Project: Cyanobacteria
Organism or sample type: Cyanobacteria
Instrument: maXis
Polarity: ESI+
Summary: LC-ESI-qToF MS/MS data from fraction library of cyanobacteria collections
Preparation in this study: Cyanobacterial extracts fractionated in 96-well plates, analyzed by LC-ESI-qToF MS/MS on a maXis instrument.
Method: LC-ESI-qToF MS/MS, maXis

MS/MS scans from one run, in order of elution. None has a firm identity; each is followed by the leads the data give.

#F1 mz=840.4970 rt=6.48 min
840.4904:100[C45H70N5O8S+ precursor] 837.4550:26 770.4492:16 769.4229:16[C41H61N4O8S+ (C4H9N lost)] 747.3884:21 680.1813:14 572.2889:13[C29H42N5O5S+] 513.2808:21 445.1922:17 444.1930:54 398.3047:26 397.3046:35 359.1444:31 355.2565:18 270.2070:34[C15H28NO3+] 244.1724:15 243.1704:27[C12H23N2O3+] 183.0670:14 182.1159:21 182.0665:18 156.1008:39[C8H14NO2+] 116.0714:15[C5H10NO2+]
Result: [M+H]+ of C45H69N5O8S; a weak lead is Apratoxin A, CCC(C)C1C(=O)N2CCCC2C(=O)OC(C(C)(C)C)CC(C)CC(O)C(C)C2=NC(C=C(C)C(=O)NC(Cc3ccc(OC)cc3)C(=O)N(C)C(C)C(=O)N1C)CS2 or something close to it.
Candidates for C45H69N5O8S [M+H]+, with the chance of each: 0.67 Apratoxin A, CCC(C)C1C(=O)N2CCCC2C(=O)OC(C(C)(C)C)CC(C)CC(O)C(C)C2=NC(C=C(C)C(=O)NC(Cc3ccc(OC)cc3)C(=O)N(C)C(C)C(=O)N1C)CS2; 0.33 other

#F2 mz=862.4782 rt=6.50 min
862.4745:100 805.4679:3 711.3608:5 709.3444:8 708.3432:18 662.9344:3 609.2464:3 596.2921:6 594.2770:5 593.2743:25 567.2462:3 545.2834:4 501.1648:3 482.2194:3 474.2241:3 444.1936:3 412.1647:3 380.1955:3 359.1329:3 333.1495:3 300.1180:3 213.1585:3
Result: [M+Na]+ of C45H69N5O8S; probably Apratoxin A, CCC(C)C1C(=O)N2CCCC2C(=O)OC(C(C)(C)C)CC(C)CC(O)C(C)C2=NC(C=C(C)C(=O)NC(Cc3ccc(OC)cc3)C(=O)N(C)C(C)C(=O)N1C)CS2 or a near isomer.
Candidates for C45H69N5O8S [M+Na]+, with the chance of each: 0.71 Apratoxin A, CCC(C)C1C(=O)N2CCCC2C(=O)OC(C(C)(C)C)CC(C)CC(O)C(C)C2=NC(C=C(C)C(=O)NC(Cc3ccc(OC)cc3)C(=O)N(C)C(C)C(=O)N1C)CS2; 0.29 other

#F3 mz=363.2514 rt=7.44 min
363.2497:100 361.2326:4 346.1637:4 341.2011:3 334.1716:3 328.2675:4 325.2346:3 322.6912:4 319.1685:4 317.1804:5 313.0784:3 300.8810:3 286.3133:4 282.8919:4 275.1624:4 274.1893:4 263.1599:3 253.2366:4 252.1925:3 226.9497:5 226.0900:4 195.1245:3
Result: Tentative composition C22H35O4+. Another ion of the same compound would help confirm this.

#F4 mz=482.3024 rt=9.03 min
482.3015:100[C25H46ClNNaO4+ precursor] 480.5510:4 448.3231:4 447.3239:14 446.3248:41[C25H45NNaO4+ (HCl lost)] 442.1307:4 441.1266:13 440.1382:4 439.1316:19 429.4366:3 403.2979:5 402.2950:16[C23H41NNaO3+ (C2H5ClO lost)] 401.3026:17 400.2980:46 385.8874:3 366.3318:3[C21H45NNaO2+ (C4HClO2 lost)] 365.3226:6 364.3208:32 301.2148:5[C18H30NaO2+ (C7H16ClNO2 lost)] 285.0251:4 276.9483:3 113.0263:3
Result: Tentative composition C25H46ClNNaO4+. This scan alone may not settle the call.
Candidates for C25H46ClNO4 [M+Na]+, with the chance of each: 0.10 CCCCCCCCC(Cl)CCCCC=CCCC(=O)N(C)C(COC)COC(C)=O (in silico); 0.90 other

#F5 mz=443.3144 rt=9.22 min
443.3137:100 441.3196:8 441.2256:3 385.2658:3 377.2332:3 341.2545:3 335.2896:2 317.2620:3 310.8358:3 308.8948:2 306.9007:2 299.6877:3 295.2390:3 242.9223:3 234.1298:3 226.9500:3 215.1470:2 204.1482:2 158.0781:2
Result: Tentative composition C26H44NaO4+. Another ion of the same compound would help confirm this.
